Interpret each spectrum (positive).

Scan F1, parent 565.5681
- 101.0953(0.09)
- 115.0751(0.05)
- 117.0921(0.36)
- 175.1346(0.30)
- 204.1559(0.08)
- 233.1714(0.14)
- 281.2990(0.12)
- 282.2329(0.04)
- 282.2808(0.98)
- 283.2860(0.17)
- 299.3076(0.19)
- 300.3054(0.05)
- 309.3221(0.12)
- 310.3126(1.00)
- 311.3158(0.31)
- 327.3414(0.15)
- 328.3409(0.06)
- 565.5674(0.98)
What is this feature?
Best ion formula, uncertain: C36H73N2O2+. A better scan would help confirm this. Elutes at 9.0 min.

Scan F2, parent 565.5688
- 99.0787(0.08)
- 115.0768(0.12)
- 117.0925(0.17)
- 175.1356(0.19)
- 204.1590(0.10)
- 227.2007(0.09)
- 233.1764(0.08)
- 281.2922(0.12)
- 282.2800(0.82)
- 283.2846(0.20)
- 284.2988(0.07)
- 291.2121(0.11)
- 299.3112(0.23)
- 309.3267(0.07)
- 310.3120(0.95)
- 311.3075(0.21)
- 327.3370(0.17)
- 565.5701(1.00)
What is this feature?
Best ion formula, uncertain: C36H73N2O2+. Elutes at 9.0 min.
Ranked candidates for C36H72N2O2 [M+H]+: N-[2-(hexadecanoylamino)ethyl]octadecanamide, CCCCCCCCCCCCCCCCCC(=O)NCCNC(=O)CCCCCCCCCCCCCCC: 21%; none of these: 79%
Fragment ions: 175.1356: C12H17N+•; 227.2007: C14H27O2+; 282.2800: C18H36NO+; 309.3267: C20H41N2+; 310.3120: C20H40NO+; 311.3075: C19H39N2O+; 327.3370: C20H43N2O+; 565.5701: precursor

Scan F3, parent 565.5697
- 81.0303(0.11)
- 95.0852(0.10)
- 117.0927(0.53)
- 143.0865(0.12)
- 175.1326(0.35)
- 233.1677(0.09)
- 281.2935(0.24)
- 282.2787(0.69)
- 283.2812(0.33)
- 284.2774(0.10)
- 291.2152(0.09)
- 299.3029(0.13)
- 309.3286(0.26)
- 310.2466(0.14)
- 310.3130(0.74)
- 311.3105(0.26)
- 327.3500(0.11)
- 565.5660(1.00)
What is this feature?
Best ion formula, uncertain: C36H73N2O2+. A better scan would help confirm this. Elutes at 8.9 min.

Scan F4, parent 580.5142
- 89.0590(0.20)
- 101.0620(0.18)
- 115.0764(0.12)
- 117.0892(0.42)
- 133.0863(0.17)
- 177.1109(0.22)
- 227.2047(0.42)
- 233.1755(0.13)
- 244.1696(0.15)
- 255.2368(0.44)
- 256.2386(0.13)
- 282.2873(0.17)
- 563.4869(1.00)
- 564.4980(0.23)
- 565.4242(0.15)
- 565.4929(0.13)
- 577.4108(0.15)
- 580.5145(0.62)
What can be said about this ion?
Mass differences fit NH3 to 563.4869. No confident formula. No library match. Elutes at 9.0 min.

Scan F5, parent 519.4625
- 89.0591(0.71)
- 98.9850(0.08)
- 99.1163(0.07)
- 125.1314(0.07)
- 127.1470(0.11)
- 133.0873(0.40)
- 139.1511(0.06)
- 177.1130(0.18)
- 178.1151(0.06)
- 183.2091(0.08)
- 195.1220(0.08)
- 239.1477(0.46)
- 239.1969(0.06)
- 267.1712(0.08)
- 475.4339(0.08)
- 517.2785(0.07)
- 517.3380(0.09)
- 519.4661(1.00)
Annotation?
Ion C30H63O6+, likely [M+H]+ of C30H62O6; structure open. Elutes at 9.1 min.

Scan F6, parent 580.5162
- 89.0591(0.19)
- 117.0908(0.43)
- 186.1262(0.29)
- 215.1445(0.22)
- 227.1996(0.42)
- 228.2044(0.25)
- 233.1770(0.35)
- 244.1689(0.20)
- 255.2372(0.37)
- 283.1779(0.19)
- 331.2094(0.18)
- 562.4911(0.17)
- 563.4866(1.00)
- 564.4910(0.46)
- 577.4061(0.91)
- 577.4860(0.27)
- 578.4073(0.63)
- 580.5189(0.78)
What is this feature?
No confident formula. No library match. Elutes at 9.1 min.

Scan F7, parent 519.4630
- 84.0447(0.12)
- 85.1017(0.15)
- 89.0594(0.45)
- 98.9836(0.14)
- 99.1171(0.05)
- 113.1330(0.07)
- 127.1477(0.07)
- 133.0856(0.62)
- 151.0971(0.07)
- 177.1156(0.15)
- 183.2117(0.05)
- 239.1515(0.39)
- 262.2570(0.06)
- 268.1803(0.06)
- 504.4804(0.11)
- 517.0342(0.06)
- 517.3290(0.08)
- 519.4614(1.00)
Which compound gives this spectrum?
Ion C30H63O6+, likely [M+H]+ of C30H62O6; structure open. Elutes at 9.1 min.
Ranked candidates for C30H62O6 [M+H]+: CCCCCCCCCCOCCOCCOCCOCCOCCOCCCCCCCCCC: 30%; CCCCCCCCCCCCOCCOCCOCCOCCOCCOCCCCCCCC: 9%; CCCCCCCCCCCCCOCCOCCOCCOCCOCCOCCCCCCC: 8%; CCCCCCCCCCCCCCCOCCOCCOCCOCCOCCOCCCCC: 8%; CCCCCCCCCCCCCCCCOCCOCCOCCOCCOCCOCCCC: 7%; none of these: 38%
Fragment ions: 85.1017: C6H13+; 99.1171: C7H15+; 113.1330: C8H17+; 127.1477: C9H19+; 151.0971: C6H15O4+; 183.2117: C13H27+; 519.4614: precursor

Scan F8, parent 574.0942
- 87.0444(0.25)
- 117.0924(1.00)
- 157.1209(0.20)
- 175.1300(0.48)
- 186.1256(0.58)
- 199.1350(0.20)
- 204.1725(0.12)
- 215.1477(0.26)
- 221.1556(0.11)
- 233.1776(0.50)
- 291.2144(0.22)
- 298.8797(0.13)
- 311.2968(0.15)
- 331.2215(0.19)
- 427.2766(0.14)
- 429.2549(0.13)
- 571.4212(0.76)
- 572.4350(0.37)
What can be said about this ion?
Small ions: 87.0444 C4H7O2+. No confident formula. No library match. Elutes at 9.0 min.

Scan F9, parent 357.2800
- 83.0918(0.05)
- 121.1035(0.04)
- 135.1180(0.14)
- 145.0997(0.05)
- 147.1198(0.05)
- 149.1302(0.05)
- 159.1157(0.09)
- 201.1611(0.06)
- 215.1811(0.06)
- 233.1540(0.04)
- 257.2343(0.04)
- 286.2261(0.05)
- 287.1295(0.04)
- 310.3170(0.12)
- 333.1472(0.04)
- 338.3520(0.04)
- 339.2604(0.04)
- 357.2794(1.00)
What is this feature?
Best ion formula, uncertain: C24H37O2+. Elutes at 8.9 min.

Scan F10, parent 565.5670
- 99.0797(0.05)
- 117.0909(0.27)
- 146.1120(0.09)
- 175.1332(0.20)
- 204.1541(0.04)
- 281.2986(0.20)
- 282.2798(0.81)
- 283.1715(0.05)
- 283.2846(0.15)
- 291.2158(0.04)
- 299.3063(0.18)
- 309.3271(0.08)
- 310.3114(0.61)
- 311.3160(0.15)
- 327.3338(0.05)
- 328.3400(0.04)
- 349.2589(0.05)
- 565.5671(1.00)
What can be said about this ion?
[M+H]+ of C36H72N2O2; probably N-[2-(hexadecanoylamino)ethyl]octadecanamide, CCCCCCCCCCCCCCCCCC(=O)NCCNC(=O)CCCCCCCCCCCCCCC or a near isomer. Likely class: Fatty Acyls. Elutes at 9.0 min.
Ranked candidates for C36H72N2O2 [M+H]+: N-[2-(hexadecanoylamino)ethyl]octadecanamide, CCCCCCCCCCCCCCCCCC(=O)NCCNC(=O)CCCCCCCCCCCCCCC: 77%; none of these: 23%
Fragment ions: 117.0909: C6H13O2+; 282.2798: C18H36NO+; 299.3063: C18H39N2O+; 309.3271: C20H41N2+; 310.3114: C20H40NO+; 565.5671: precursor

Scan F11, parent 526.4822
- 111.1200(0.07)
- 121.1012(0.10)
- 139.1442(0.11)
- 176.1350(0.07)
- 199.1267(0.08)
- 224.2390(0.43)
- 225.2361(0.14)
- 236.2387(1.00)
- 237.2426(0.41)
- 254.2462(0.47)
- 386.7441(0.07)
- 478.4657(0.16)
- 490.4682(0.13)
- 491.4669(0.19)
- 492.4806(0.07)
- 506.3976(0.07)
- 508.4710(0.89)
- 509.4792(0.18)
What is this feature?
Ion formula C32H64NO4+; adduct and structure open. A better scan would help confirm this. Elutes at 9.0 min.

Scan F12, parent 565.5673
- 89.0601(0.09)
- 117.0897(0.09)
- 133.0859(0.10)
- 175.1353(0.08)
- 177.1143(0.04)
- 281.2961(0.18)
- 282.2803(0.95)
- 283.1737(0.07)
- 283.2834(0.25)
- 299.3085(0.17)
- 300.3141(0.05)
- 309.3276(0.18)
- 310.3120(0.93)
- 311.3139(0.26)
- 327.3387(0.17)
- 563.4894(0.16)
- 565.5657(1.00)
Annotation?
[M+H]+ of C36H72N2O2; probably N-[2-(hexadecanoylamino)ethyl]octadecanamide, CCCCCCCCCCCCCCCCCC(=O)NCCNC(=O)CCCCCCCCCCCCCCC or a near isomer. Elutes at 9.0 min.
Ranked candidates for C36H72N2O2 [M+H]+: N-[2-(hexadecanoylamino)ethyl]octadecanamide, CCCCCCCCCCCCCCCCCC(=O)NCCNC(=O)CCCCCCCCCCCCCCC: 71%; none of these: 29%
Fragment ions: 281.2961: C18H37N2+; 282.2803: C18H36NO+; 309.3276: C20H41N2+; 310.3120: C20H40NO+; 327.3387: C20H43N2O+; 565.5657: precursor

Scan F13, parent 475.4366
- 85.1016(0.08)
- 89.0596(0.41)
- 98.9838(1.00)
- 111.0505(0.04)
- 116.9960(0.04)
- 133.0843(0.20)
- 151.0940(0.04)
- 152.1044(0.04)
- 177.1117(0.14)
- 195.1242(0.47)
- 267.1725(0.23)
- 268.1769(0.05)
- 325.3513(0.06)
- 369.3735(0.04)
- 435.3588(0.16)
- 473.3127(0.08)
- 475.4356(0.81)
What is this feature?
Small ions: 89.0596 C4H9O2+, 85.1016 C6H13+. Possible markers: 89.0596 (polyethylene glycol unit). No confident formula. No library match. Elutes at 9.1 min.

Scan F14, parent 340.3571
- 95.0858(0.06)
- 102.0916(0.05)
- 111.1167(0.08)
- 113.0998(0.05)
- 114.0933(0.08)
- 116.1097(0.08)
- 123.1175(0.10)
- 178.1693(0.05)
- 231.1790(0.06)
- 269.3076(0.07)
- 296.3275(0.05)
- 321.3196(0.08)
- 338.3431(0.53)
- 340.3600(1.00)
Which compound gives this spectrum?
Ion formula C22H46NO+; adduct and structure open. A better scan would help confirm this. Elutes at 8.9 min.

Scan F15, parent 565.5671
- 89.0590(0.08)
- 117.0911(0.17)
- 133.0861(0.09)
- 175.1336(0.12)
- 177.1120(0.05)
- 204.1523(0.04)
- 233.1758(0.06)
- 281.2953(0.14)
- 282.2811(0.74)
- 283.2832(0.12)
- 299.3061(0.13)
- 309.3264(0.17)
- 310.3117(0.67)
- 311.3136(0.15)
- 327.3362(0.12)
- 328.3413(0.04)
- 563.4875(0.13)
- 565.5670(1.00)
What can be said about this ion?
Best ion formula, uncertain: C36H73N2O2+. Elutes at 9.0 min.

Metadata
Organism: Homo sapiens
Instrument: maXis impact HD
Study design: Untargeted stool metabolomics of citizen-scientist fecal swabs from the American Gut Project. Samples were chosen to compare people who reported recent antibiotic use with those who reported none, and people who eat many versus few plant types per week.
Material: stool (fecal swab)
Extract: 90% ethanol-water
Method: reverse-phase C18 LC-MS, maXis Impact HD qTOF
Dataset: American Gut Phase 1 - Metabolomics
